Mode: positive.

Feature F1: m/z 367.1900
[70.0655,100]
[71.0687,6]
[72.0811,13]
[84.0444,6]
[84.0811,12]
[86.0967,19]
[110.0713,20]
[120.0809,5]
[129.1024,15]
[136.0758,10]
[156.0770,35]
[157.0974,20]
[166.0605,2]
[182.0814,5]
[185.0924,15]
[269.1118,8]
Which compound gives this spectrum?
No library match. No formula scored well. Fragments with one fitting formula: 157.0974 C7H13N2O2+, 156.0770 C6H10N3O2+, 136.0758 C8H10NO+, 129.1024 C6H13N2O+, 120.0809 C8H10N+, 110.0713 C5H8N3+, 86.0967 C5H12N+, 84.0811 C5H10N+, 84.0444 C4H6NO+, 72.0811 C4H10N+, 70.0655 C4H8N+. Elutes at 34 s.

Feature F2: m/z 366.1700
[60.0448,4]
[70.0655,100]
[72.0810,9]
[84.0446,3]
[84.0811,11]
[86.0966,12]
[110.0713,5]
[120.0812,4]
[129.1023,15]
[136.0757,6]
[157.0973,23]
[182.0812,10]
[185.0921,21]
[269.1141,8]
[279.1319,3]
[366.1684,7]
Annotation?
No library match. Tentative formulas, best first: C14H28N3O6S+ 0.11. Fragments with one fitting formula: 157.0973 C7H13N2O2+, 136.0757 C8H10NO+, 129.1023 C6H13N2O+, 110.0713 C5H8N3+, 86.0966 C5H12N+, 84.0811 C5H10N+, 72.0810 C4H10N+, 70.0655 C4H8N+. Elutes at 34 s.

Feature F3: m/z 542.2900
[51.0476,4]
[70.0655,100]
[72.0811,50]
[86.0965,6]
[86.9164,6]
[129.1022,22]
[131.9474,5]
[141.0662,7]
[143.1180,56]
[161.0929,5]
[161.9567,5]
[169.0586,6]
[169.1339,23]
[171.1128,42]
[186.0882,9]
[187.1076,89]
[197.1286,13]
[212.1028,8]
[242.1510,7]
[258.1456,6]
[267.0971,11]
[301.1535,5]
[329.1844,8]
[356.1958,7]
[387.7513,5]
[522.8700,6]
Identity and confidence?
Tentative composition C23H40N7O8+. This scan alone may not settle the call. Elutes at 34 s.
Assigned peaks: 356.1958 = C20H26N3O3+ loss of C3H14N4O5 | 267.0971 = C12H15N2O5+ | 242.1510 = C11H20N3O3+ | 212.1028 = C9H14N3O3+ | 197.1286 = C10H17N2O2+ | 187.1076 = C8H15N2O3+ | 186.0882 = C7H12N3O3+ | 171.1128 = C8H15N2O2+ | 169.1339 = C9H17N2O+ | 161.0929 = C6H13N2O3+ | 143.1180 = C7H15N2O+ | 141.0662 = C6H9N2O2+ | 129.1022 = C6H13N2O+ | 86.0965 = C5H12N+ | 72.0811 = C4H10N+ | 70.0655 = C4H8N+

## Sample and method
Organism: Mus musculus
Mass spectrometer: Q Exactive
Preparation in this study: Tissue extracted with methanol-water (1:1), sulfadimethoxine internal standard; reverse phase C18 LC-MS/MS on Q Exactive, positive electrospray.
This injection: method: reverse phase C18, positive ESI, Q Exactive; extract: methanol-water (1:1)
Project: ABX 3D Mouse Plates 1-16
Accession: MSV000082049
